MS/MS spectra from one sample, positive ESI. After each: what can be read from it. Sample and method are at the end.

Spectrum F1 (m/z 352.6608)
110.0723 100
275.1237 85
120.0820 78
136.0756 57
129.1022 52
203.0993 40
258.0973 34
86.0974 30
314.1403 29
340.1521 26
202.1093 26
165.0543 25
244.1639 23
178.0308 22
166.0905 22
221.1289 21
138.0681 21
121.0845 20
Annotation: Fragments with one fitting formula: 136.0756 C8H10NO+, 129.1022 C6H13N2O+. No formula scored well. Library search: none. Observed at 184 s.

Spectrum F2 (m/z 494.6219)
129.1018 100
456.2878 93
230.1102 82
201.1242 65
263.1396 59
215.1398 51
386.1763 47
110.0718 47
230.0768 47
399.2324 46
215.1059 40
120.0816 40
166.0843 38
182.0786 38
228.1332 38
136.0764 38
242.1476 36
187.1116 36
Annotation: Fragments with one fitting formula: 129.1018 C6H13N2O+. No formula scored well. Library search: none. Observed at 187 s.

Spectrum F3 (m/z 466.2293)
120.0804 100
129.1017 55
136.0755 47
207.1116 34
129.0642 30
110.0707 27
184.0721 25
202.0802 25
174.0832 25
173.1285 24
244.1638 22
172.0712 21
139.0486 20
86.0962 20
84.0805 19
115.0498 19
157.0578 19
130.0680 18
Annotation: Ion C21H32N5O7+, likely [M+H]+ of C21H31N5O7; structure open. A better scan would help confirm this. (p = 0.77). Observed at 185 s.
Annotated peaks: 207.1116 = C11H15N2O2+; 173.1285 = C8H17N2O2+; 172.0712 = C6H10N3O3+; 136.0755 = C8H10NO+; 129.1017 = C6H13N2O+; 120.0804 = C8H10N+; 115.0498 = C4H7N2O2+; 110.0707 = C5H8N3+; 86.0962 = C5H12N+; 84.0805 = C5H10N+
Possible structures for C21H31N5O7 [M+H]+ (probability): CC(C)C(NC(=O)C(Cc1ccccc1)NC(=O)C(CO)NC(=O)C(N)CC(N)=O)C(=O)O (in silico) (0.11); other (0.89)

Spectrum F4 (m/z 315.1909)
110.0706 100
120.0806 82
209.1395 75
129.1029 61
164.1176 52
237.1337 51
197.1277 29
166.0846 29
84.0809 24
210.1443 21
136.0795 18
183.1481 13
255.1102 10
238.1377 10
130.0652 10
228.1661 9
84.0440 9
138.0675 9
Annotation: Tentative composition C15H27N2O5+. A better scan would help confirm this. (p = 0.72). Observed at 186 s.
Annotated peaks: 255.1102 = C12H17NO5+•; 209.1395 = C12H19NO2+•; 197.1277 = C10H17N2O2+; 183.1481 = C10H19N2O+; 130.0652 = C9H8N+; 129.1029 = C6H13N2O+; 120.0806 = C8H10N+; 84.0809 = C5H10N+; 84.0440 = C4H6NO+

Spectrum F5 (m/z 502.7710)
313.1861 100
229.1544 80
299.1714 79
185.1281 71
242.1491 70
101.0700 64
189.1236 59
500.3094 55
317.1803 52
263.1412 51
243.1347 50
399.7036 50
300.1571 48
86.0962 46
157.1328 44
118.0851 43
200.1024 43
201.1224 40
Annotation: Fragments with one fitting formula: 101.0700 C4H9N2O+, 86.0962 C5H12N+. No formula scored well. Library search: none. Observed at 184 s.

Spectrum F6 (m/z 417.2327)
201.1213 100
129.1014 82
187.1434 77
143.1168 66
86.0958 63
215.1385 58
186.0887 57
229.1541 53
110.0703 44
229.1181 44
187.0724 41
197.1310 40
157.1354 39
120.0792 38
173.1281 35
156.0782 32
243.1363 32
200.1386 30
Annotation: Fragments with one fitting formula: 173.1281 C8H17N2O2+, 86.0958 C5H12N+. No formula scored well. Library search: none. Observed at 184 s.

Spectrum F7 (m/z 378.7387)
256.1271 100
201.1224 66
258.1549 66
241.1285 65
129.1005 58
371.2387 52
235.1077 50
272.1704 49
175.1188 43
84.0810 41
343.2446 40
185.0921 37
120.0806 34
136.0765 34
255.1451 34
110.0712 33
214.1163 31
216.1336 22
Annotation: Fragments with one fitting formula: 120.0806 C8H10N+, 110.0712 C5H8N3+, 84.0810 C5H10N+. No formula scored well. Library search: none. Observed at 187 s.

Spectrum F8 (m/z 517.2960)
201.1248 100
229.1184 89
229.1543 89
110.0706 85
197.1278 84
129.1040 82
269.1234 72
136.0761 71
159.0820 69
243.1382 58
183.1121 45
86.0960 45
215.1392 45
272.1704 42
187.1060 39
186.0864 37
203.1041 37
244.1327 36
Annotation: Ion C22H41N6O8+, likely [M+H]+ of C22H40N6O8; structure open. A better scan would help confirm this. (p = 0.83). Observed at 186 s.
Annotated peaks: 272.1704 = C11H22N5O3+; 244.1327 = C15H18NO2+; 243.1382 = C16H19O2+; 229.1543 = C11H21N2O3+; 215.1392 = C10H19N2O3+; 203.1041 = C9H11N6+; 201.1248 = C12H15N3+•; 197.1278 = C10H17N2O2+; 186.0864 = C7H12N3O3+; 183.1121 = C9H15N2O2+; 136.0761 = C8H10NO+; 110.0706 = C5H8N3+; 86.0960 = C5H12N+

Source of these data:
Species: Homo sapiens
Instrument: maXis
Preparation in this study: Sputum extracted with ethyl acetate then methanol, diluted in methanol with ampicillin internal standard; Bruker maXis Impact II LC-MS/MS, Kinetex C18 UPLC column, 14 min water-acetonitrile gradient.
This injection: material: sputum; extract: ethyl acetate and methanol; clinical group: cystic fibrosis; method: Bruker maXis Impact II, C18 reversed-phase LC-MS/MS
Dataset: Longitudinal CF Sputum Samples
Keywords: Cystic Fibrosis
